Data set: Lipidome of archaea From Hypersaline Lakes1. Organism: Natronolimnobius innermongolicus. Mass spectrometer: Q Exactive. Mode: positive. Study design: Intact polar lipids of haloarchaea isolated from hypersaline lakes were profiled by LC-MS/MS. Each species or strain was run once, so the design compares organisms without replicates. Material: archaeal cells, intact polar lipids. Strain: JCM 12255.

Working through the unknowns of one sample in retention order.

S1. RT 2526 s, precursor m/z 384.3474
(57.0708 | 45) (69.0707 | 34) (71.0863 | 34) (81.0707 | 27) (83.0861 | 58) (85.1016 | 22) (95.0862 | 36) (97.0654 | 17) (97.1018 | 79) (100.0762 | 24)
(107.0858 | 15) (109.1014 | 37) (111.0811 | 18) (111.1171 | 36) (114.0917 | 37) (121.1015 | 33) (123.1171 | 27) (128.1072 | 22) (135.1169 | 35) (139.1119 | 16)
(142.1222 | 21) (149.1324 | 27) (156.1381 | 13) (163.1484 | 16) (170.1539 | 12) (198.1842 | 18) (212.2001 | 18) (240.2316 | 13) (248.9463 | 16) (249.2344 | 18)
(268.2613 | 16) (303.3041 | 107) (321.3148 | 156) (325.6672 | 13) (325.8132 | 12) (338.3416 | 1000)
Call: Ion formula C23H46NO3+; adduct and structure open.

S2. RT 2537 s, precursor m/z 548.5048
(57.0707 | 60)[C4H9+] (71.0863 | 39) (85.1017 | 31) (107.0496 | 700)[C7H7O+] (121.0652 | 19) (149.0598 | 1000)[C9H9O2+] (163.1118 | 93)[C11H15O+] (167.0704 | 479)[C9H11O3+] (205.1225 | 53)[C13H17O2+] (219.1744 | 25)
(419.3520 | 581) (475.4147 | 218)
Call: Likely Irganox 1076, CCCCCCCCCCCCCCCCCCOC(=O)CCc1cc(C(C)(C)C)c(O)c(C(C)(C)C)c1 or a close isomer (C35H62O3, [M+NH4]+). Likely class: Fatty Acyls. Estimated probability 0.73.
Chance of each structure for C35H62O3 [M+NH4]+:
  Irganox 1076, CCCCCCCCCCCCCCCCCCOC(=O)CCc1cc(C(C)(C)C)c(O)c(C(C)(C)C)c1 (0.73)
  octadecyl 3-(2,3-ditert-butyl-4-hydroxyphenyl)propanoate, CCCCCCCCCCCCCCCCCCOC(=O)CCc1ccc(O)c(C(C)(C)C)c1C(C)(C)C (0.05)
  other (0.22)

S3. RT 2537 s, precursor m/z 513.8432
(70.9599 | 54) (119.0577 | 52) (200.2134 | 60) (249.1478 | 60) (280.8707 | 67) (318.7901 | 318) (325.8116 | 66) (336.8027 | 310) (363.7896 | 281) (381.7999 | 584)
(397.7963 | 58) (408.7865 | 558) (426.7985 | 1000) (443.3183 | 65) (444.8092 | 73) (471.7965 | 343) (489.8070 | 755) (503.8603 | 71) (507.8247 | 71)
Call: Likely inorganic or metal-containing ion. Estimated probability 0.80.

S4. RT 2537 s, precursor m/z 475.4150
(57.0707 | 77)[C4H9+] (70.9894 | 18) (71.0862 | 63)[C5H11+] (85.1015 | 45)[C6H13+] (86.9398 | 14) (105.1276 | 16) (107.0495 | 1000)[C7H7O+] (121.0649 | 23) (149.0598 | 939)[C9H9O2+] (163.1124 | 141)[C11H15O+]
(167.0705 | 234)[C9H11O3+] (197.1482 | 21) (205.1230 | 47)[C13H17O2+] (237.9753 | 21) (336.9357 | 18) (419.3504 | 63) (443.1379 | 21)
Call: Likely octadecyl 3-(3-tert-butyl-4-hydroxyphenyl)propanoate, CCCCCCCCCCCCCCCCCCOC(=O)CCc1ccc(O)c(C(C)(C)C)c1 or a close isomer (C31H54O3, [M+H]+). Estimated probability 0.71.
Chance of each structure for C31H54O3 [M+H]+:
  octadecyl 3-(3-tert-butyl-4-hydroxyphenyl)propanoate, CCCCCCCCCCCCCCCCCCOC(=O)CCc1ccc(O)c(C(C)(C)C)c1 (0.71)
  tetradecyl 3-(3,5-ditert-butyl-4-hydroxyphenyl)propanoate, CCCCCCCCCCCCCCOC(=O)CCc1cc(C(C)(C)C)c(O)c(C(C)(C)C)c1 (0.04)
  other (0.25)

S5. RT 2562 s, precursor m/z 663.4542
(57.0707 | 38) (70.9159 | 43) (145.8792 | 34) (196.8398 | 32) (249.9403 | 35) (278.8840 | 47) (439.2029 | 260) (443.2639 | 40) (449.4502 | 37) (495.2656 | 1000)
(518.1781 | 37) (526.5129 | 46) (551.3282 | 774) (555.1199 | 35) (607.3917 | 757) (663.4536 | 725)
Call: Ion formula probably C42H64O4P+. Another ion of the same compound would help confirm this.

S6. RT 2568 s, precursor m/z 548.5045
(57.0707 | 64)[C4H9+] (71.0862 | 49)[C5H11+] (85.1018 | 31) (107.0495 | 761)[C7H7O+] (113.1327 | 11) (121.0651 | 17) (149.0598 | 1000)[C9H9O2+] (163.1118 | 99)[C11H15O+] (167.0704 | 504)[C9H11O3+] (205.1223 | 62)
(219.1738 | 30) (419.3517 | 530) (475.4145 | 239)
Call: Likely Irganox 1076, CCCCCCCCCCCCCCCCCCOC(=O)CCc1cc(C(C)(C)C)c(O)c(C(C)(C)C)c1 or a close isomer (C35H62O3, [M+NH4]+). Estimated probability 0.73.
Chance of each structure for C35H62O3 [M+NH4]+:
  Irganox 1076, CCCCCCCCCCCCCCCCCCOC(=O)CCc1cc(C(C)(C)C)c(O)c(C(C)(C)C)c1 (0.73)
  octadecyl 3-(2,3-ditert-butyl-4-hydroxyphenyl)propanoate, CCCCCCCCCCCCCCCCCCOC(=O)CCc1ccc(O)c(C(C)(C)C)c1C(C)(C)C (0.05)
  other (0.22)

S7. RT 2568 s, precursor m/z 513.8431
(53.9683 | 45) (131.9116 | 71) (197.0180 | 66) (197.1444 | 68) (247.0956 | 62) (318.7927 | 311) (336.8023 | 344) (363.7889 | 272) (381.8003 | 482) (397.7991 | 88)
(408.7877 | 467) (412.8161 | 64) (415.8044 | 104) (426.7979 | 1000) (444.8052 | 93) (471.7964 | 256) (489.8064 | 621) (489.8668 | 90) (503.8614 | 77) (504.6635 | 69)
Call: Likely inorganic or metal-containing ion. Estimated probability 0.80.

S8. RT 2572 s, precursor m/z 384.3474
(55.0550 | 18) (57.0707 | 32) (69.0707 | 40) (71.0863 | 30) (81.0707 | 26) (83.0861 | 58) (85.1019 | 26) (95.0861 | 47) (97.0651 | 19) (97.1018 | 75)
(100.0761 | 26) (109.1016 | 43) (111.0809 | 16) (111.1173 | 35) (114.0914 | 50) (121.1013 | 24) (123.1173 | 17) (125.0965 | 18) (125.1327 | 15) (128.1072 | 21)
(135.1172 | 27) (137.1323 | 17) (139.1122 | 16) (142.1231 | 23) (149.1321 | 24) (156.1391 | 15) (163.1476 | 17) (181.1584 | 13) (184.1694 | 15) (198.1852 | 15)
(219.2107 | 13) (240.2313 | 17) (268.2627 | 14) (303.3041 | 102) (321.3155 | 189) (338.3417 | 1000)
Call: Ion formula C23H46NO3+; adduct and structure open.

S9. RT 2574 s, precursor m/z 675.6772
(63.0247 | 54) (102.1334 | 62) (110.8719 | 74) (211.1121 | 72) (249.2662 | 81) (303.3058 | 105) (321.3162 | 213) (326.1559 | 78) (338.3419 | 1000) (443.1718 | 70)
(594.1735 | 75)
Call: Ion formula C44H87N2O2+; adduct and structure open.

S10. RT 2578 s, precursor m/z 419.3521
(57.0708 | 178)[C4H9+] (58.0642 | 24) (63.8863 | 30) (71.0098 | 34) (71.0863 | 396)[C5H11+] (85.1018 | 230)[C6H13+] (107.0495 | 1000)[C7H7O+] (121.0659 | 34) (149.0235 | 218) (149.0597 | 291)[C9H9O2+]
(167.0706 | 32) (206.9135 | 34) (234.2404 | 28) (243.0614 | 29) (381.8905 | 33)
Call: Ion C27H47O3+, likely [M+H]+ of C27H46O3; structure open. Estimated probability 0.99.
Chance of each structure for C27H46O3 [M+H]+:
  octadecyl 3-(4-hydroxyphenyl)propanoate, CCCCCCCCCCCCCCCCCCOC(=O)CCc1ccc(O)cc1 (0.29)
  other (0.71)

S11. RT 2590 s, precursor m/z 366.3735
(51.0107 | 61) (60.9291 | 66) (71.0864 | 101)[C5H11+] (81.0705 | 81)[C6H9+] (83.0860 | 144)[C6H11+] (85.1020 | 96)[C6H13+] (97.1014 | 95)[C7H13+] (111.1167 | 82)[C8H15+] (131.8844 | 117) (139.1119 | 86)[C9H15O+]
(149.1322 | 117)[C11H17+] (196.9608 | 81) (197.0277 | 75) (310.1425 | 75) (325.8816 | 77) (331.3380 | 101)[C24H43+ (H2O + NH3 lost)] (349.3469 | 230) (366.3727 | 1000)[C24H48NO+ precursor]
Call: Ion formula C24H48NO+; adduct and structure open. Estimated probability 0.97.

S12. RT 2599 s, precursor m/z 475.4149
(57.0707 | 68)[C4H9+] (70.9438 | 17) (71.0862 | 54)[C5H11+] (85.1016 | 64)[C6H13+] (92.9220 | 15) (107.0495 | 1000)[C7H7O+] (121.0648 | 25) (138.0880 | 15) (146.9174 | 16) (149.0598 | 800)[C9H9O2+]
(163.1120 | 135)[C11H15O+] (167.0704 | 222)[C9H11O3+] (205.1220 | 39) (249.2647 | 18) (311.7020 | 15) (390.6833 | 20) (419.3538 | 28) (470.3620 | 15)
Call: Likely octadecyl 3-(3-tert-butyl-4-hydroxyphenyl)propanoate, CCCCCCCCCCCCCCCCCCOC(=O)CCc1ccc(O)c(C(C)(C)C)c1 or a close isomer (C31H54O3, [M+H]+). Estimated probability 0.71.
Chance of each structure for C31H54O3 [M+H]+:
  octadecyl 3-(3-tert-butyl-4-hydroxyphenyl)propanoate, CCCCCCCCCCCCCCCCCCOC(=O)CCc1ccc(O)c(C(C)(C)C)c1 (0.71)
  tetradecyl 3-(3,5-ditert-butyl-4-hydroxyphenyl)propanoate, CCCCCCCCCCCCCCOC(=O)CCc1cc(C(C)(C)C)c(O)c(C(C)(C)C)c1 (0.04)
  other (0.25)

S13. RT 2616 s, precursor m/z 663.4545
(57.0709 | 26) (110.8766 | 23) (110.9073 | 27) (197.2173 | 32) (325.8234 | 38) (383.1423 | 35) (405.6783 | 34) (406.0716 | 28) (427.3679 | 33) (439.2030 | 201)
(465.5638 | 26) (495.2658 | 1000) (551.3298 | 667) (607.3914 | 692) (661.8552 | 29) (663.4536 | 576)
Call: Likely Tris(2,4-di-tert-butylphenyl)phosphate, CC(C)(C)c1ccc(OP(=O)(Oc2ccc(C(C)(C)C)cc2C(C)(C)C)Oc2ccc(C(C)(C)C)cc2C(C)(C)C)c(C(C)(C)C)c1 (C42H63O4P, [M+H]+).

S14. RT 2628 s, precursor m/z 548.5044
(57.0707 | 67)[C4H9+] (71.0862 | 42)[C5H11+] (85.1019 | 33) (107.0495 | 708)[C7H7O+] (121.0651 | 13) (149.0598 | 1000)[C9H9O2+] (163.1117 | 95)[C11H15O+] (167.0704 | 506)[C9H11O3+] (205.1224 | 46)[C13H17O2+] (219.1741 | 33)
(419.3519 | 524) (475.4149 | 214)
Call: Likely Irganox 1076, CCCCCCCCCCCCCCCCCCOC(=O)CCc1cc(C(C)(C)C)c(O)c(C(C)(C)C)c1 or a close isomer (C35H62O3, [M+NH4]+). Estimated probability 0.73.
Chance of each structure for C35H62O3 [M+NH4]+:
  Irganox 1076, CCCCCCCCCCCCCCCCCCOC(=O)CCc1cc(C(C)(C)C)c(O)c(C(C)(C)C)c1 (0.73)
  octadecyl 3-(2,3-ditert-butyl-4-hydroxyphenyl)propanoate, CCCCCCCCCCCCCCCCCCOC(=O)CCc1ccc(O)c(C(C)(C)C)c1C(C)(C)C (0.05)
  other (0.22)

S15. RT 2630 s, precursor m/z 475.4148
(57.0708 | 78)[C4H9+] (58.8950 | 15) (71.0864 | 64)[C5H11+] (85.1019 | 51)[C6H13+] (99.1172 | 17) (107.0494 | 1000)[C7H7O+] (121.0650 | 34) (132.0105 | 21) (149.0597 | 915)[C9H9O2+] (163.1118 | 98)[C11H15O+]
(167.0703 | 281)[C9H11O3+] (205.1223 | 31) (298.3506 | 22) (419.3508 | 36)
Call: Likely octadecyl 3-(3-tert-butyl-4-hydroxyphenyl)propanoate, CCCCCCCCCCCCCCCCCCOC(=O)CCc1ccc(O)c(C(C)(C)C)c1 or a close isomer (C31H54O3, [M+H]+). Estimated probability 0.71.
Chance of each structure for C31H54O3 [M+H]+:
  octadecyl 3-(3-tert-butyl-4-hydroxyphenyl)propanoate, CCCCCCCCCCCCCCCCCCOC(=O)CCc1ccc(O)c(C(C)(C)C)c1 (0.71)
  tetradecyl 3-(3,5-ditert-butyl-4-hydroxyphenyl)propanoate, CCCCCCCCCCCCCCOC(=O)CCc1cc(C(C)(C)C)c(O)c(C(C)(C)C)c1 (0.04)
  other (0.25)
